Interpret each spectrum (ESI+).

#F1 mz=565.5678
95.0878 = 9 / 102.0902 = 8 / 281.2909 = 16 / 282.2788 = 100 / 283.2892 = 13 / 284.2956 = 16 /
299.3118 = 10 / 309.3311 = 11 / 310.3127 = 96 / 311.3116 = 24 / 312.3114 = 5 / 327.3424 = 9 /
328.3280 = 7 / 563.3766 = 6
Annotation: [M+H]+ of C36H72N2O2; probably N-[2-(hexadecanoylamino)ethyl]octadecanamide, CCCCCCCCCCCCCCCCCC(=O)NCCNC(=O)CCCCCCCCCCCCCCC or a near isomer. Class: Fatty Acyls. Confidence 0.72. RT 597 s.
Ranked candidates for C36H72N2O2 [M+H]+: N-[2-(hexadecanoylamino)ethyl]octadecanamide, CCCCCCCCCCCCCCCCCC(=O)NCCNC(=O)CCCCCCCCCCCCCCC: 72%; not listed: 28%
Peak assignments: 102.0902: C5H12NO+; 282.2788: C18H36NO+; 284.2956: C18H38NO+; 310.3127: C20H40NO+

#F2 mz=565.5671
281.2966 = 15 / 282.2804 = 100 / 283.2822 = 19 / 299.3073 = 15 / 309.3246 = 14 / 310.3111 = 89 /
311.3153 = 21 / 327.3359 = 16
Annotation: [M+H]+ of C36H72N2O2; probably N-[2-(hexadecanoylamino)ethyl]octadecanamide, CCCCCCCCCCCCCCCCCC(=O)NCCNC(=O)CCCCCCCCCCCCCCC or a near isomer. Class: Fatty Acyls. Confidence 0.73. RT 562 s.
Ranked candidates for C36H72N2O2 [M+H]+: N-[2-(hexadecanoylamino)ethyl]octadecanamide, CCCCCCCCCCCCCCCCCC(=O)NCCNC(=O)CCCCCCCCCCCCCCC: 73%; not listed: 27%
Peak assignments: 281.2966: C18H37N2+; 282.2804: C18H36NO+; 299.3073: C18H39N2O+; 309.3246: C20H41N2+; 310.3111: C20H40NO+; 327.3359: C20H43N2O+

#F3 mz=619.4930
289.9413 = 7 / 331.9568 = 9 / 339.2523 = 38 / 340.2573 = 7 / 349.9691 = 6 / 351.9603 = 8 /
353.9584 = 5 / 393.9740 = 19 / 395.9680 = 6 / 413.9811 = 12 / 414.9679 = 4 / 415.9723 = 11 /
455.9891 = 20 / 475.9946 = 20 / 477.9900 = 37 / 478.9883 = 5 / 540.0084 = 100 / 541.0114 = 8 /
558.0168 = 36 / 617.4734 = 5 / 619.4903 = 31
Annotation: Tentative composition C36H68NaO6+. Another ion of the same compound would help confirm this. Some main peaks are unassigned, so the spectrum may be mixed. RT 551 s.

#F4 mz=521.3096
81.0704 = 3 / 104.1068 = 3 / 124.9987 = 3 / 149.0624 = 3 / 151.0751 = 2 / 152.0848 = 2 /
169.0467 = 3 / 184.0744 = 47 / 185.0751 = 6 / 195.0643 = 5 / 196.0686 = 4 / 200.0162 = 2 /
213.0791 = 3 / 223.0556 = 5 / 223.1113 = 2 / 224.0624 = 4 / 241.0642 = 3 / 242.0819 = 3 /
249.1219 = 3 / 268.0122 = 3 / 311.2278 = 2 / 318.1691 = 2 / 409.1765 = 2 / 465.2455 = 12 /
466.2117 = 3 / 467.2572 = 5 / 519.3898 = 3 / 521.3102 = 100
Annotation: Precursor loses C4H8 to 465.2455. By mass alone: 104.1068 C5H14NO+, 81.0704 C6H9+. RT 502 s.

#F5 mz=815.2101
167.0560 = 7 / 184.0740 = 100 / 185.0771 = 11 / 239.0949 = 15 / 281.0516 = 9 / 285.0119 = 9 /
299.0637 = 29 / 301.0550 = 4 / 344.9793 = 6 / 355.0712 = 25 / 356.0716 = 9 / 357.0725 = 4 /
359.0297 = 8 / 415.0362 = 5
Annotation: Likely siloxane background ion. This scan alone may not settle the call. Confidence 0.93. RT 602 s.

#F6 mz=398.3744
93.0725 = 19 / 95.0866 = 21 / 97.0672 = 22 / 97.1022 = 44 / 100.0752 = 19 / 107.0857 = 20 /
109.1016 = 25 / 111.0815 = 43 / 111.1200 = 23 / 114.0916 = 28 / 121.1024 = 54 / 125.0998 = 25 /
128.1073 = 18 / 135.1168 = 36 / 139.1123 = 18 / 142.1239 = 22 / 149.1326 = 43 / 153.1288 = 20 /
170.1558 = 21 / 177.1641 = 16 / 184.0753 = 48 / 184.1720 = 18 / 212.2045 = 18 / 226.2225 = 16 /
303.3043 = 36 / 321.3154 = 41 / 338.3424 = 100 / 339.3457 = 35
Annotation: By mass alone: 149.1326 C11H17+, 142.1239 C8H16NO+, 135.1168 C10H15+, 121.1024 C9H13+, 111.0815 C7H11O+, 109.1016 C8H13+, 107.0857 C8H11+, 97.1022 C7H13+, 95.0866 C7H11+. Ranked ion formulas (unconfirmed): C23H48N3O2+, score 0.31. RT 546 s.

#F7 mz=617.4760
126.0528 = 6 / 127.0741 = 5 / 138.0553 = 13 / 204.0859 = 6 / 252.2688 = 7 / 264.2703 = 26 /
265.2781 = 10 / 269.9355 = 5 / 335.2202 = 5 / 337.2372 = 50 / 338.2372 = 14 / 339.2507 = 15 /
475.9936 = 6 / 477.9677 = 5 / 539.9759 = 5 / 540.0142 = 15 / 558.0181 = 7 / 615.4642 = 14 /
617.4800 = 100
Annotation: Tentative composition C36H66NaO6+. This scan alone may not settle the call. RT 533 s.

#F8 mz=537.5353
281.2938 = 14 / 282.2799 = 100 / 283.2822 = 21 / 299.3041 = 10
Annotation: [M+H]+ of C34H68N2O2; a weak lead is N-[2-(hexadecanoylamino)ethyl]hexadecanamide, CCCCCCCCCCCCCCCC(=O)NCCNC(=O)CCCCCCCCCCCCCCC or something close to it. Class: Fatty Acyls. Confidence 0.68. RT 677 s.
Ranked candidates for C34H68N2O2 [M+H]+: N-[2-(hexadecanoylamino)ethyl]hexadecanamide, CCCCCCCCCCCCCCCC(=O)NCCNC(=O)CCCCCCCCCCCCCCC: 68%; not listed: 32%
Peak assignments: 281.2938: C18H37N2+; 282.2799: C18H36NO+; 299.3041: C18H39N2O+

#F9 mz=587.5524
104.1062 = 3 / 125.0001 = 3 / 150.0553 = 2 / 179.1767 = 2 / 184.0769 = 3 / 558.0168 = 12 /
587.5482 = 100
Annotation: Composition C36H72N2NaO2+; not identified further. Another ion of the same compound would help confirm this. RT 557 s.

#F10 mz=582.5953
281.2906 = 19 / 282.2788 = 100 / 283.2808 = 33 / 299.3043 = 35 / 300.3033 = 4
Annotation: [M+NH4]+ of C36H72N2O2; probably N-[2-(hexadecanoylamino)ethyl]octadecanamide, CCCCCCCCCCCCCCCCCC(=O)NCCNC(=O)CCCCCCCCCCCCCCC or a near isomer. Confidence 0.70. RT 678 s.
Ranked candidates for C36H72N2O2 [M+NH4]+: N-[2-(hexadecanoylamino)ethyl]octadecanamide, CCCCCCCCCCCCCCCCCC(=O)NCCNC(=O)CCCCCCCCCCCCCCC: 70%; not listed: 30%
Peak assignments: 282.2788: C18H36NO+; 299.3043: C18H39N2O+

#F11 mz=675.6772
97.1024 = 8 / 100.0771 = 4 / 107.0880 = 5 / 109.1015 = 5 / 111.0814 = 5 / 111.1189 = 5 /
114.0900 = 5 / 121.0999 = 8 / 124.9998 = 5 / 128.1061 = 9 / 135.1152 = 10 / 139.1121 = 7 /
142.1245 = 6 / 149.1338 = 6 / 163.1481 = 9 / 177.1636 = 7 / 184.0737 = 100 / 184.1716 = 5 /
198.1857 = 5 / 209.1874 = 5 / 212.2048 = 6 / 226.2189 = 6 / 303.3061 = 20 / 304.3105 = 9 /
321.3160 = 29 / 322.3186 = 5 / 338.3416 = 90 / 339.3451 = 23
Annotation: The ion at 338.3416 would be the monomer if this is a proton-bound dimer. By mass alone: 163.1481 C12H19+, 149.1338 C11H17+, 109.1015 C8H13+, 97.1024 C7H13+. RT 547 s.

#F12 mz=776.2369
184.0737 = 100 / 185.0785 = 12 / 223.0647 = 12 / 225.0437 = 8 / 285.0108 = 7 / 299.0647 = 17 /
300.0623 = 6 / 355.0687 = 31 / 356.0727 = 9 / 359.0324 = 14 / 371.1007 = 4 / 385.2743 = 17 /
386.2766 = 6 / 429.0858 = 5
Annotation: Likely siloxane background ion. This scan alone may not settle the call. Confidence 0.92. RT 581 s.

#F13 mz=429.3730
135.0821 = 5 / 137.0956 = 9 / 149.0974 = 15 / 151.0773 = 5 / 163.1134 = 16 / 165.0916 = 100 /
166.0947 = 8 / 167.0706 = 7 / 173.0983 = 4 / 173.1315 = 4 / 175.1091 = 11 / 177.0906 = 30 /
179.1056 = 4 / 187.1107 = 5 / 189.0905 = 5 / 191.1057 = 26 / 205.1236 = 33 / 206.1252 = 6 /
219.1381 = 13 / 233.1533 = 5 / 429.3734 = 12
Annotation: Tentative composition C29H49O2+. Confidence 0.58. RT 589 s.
Ranked candidates: Cc1c(C)c2c(c(C)c1O)C=CC(C)(CCCC(C)CCCC(C)CCCC(C)C)O2 as [M+H]+: 30%; Tocopherylquinone, CC1=C(C)C(=O)C(CCC(C)(O)CCCC(C)CCCC(C)CCCC(C)C)=C(C)C1=O as [M+H-H2O]+: 7%; not listed: 63%
Peak assignments: 137.0956: C9H13O+; 149.0974: C10H13O+; 165.0916: C10H13O2+; 173.1315: C13H17+; 177.0906: C11H13O2+; 179.1056: C11H15O2+; 187.1107: C13H15O+; 189.0905: C12H13O2+; 191.1057: C12H15O2+; 205.1236: C13H17O2+; 219.1381: C14H19O2+; 233.1533: C15H21O2+ (loss of C14H28); 429.3734: C29H49O2+ precursor

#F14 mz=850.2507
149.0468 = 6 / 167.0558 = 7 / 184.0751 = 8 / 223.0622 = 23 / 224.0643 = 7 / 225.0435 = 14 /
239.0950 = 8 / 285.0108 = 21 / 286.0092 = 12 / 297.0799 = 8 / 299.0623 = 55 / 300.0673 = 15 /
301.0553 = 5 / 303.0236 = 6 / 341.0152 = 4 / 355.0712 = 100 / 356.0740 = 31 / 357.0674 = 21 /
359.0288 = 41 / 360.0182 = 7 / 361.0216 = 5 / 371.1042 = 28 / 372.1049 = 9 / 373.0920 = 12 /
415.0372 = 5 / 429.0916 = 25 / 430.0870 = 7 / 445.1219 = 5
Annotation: Likely siloxane background ion. Confidence 0.95. RT 602 s.

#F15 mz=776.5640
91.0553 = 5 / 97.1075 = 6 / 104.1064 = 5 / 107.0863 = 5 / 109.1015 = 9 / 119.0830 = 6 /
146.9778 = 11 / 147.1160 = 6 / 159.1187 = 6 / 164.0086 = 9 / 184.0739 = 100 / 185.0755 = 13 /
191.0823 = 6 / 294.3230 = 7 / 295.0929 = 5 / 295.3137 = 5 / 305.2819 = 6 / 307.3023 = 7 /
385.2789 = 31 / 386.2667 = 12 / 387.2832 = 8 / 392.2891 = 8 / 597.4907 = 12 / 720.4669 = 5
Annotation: Tentative composition C45H79NO7P+. This scan alone may not settle the call. Confidence 0.74. RT 600 s.
Peak assignments: 91.0553: C7H7+; 104.1064: C5H14NO+; 107.0863: C8H11+; 109.1015: C8H13+; 147.1160: C11H15+; 184.0739: C5H15NO4P+; 191.0823: C8H16O3P+; 295.0929: C11H20O7P+; 305.2819: C21H37O+; 385.2789: C28H35N+•

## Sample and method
Source: Homo sapiens
Acquired on: maXis
Material: plasma
Study: S aureus infection biomarkers
Keywords: GNPS, Metabolomics, plasma, human
MassIVE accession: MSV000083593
